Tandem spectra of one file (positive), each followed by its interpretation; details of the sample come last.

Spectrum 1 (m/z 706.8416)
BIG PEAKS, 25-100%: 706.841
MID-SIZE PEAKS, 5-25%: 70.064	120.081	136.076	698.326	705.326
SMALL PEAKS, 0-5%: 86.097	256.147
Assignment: Fragments with one fitting formula: 86.097 C5H12N+, 70.064 C4H8N+. It comes off at 10.8 min.

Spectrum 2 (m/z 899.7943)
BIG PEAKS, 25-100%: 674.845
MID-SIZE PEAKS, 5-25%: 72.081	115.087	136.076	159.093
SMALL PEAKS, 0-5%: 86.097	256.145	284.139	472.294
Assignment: Fragments with one fitting formula: 115.087 C5H11N2O+, 72.081 C4H10N+. It comes off at 10.4 min.

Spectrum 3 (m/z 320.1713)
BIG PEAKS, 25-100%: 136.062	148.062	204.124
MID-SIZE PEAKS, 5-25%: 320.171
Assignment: Ion C15H22N5O3+, likely [M+H]+ of C15H21N5O3; structure open. It comes off at 4.8 min.
Peaks: 136.062 = C5H6N5+ loss of C10H16O3; 148.062 = C6H6N5+ loss of C9H16O3; 204.124 = C10H14N5+ loss of C5H8O3; 320.171 = C15H22N5O3+ (precursor)
Chance of each structure for C15H21N5O3 [M+H]+: CC(C)=CCNc1ncnc2c1ncn2C1CC(O)C(CO)O1 (0.30); 5  -Deoxy-deoxyzeatin riboside, CC(C)=CCNc1ncnc2c1ncn2C1OC(C)C(O)C1O (0.04); something else (0.66)

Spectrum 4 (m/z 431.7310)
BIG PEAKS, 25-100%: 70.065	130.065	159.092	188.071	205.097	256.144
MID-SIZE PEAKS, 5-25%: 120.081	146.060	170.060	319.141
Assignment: Fragments with one fitting formula: 70.065 C4H8N+. It comes off at 8.7 min.

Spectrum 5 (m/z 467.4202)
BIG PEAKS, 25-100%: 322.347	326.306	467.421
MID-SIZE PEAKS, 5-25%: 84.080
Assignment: Tentative composition C28H55N2O3+. It comes off at 18.5 min.
Peaks: 84.080 = C5H10N+; 322.347 = C22H44N+ loss of C6H11NO3; 326.306 = C20H40NO2+ loss of C8H15NO; 467.421 = C28H55N2O3+ (precursor)

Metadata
Organism or sample type: Burkholderia cenocepacia
Mass spectrometer: impact II
Medium: SCFM2
Time: 24 h
Extract: ethyl acetate liquid-liquid
Strain: K56-2
Dose: 30 uM
Study: Burkholderia trimethoprim SCFM2vsLB
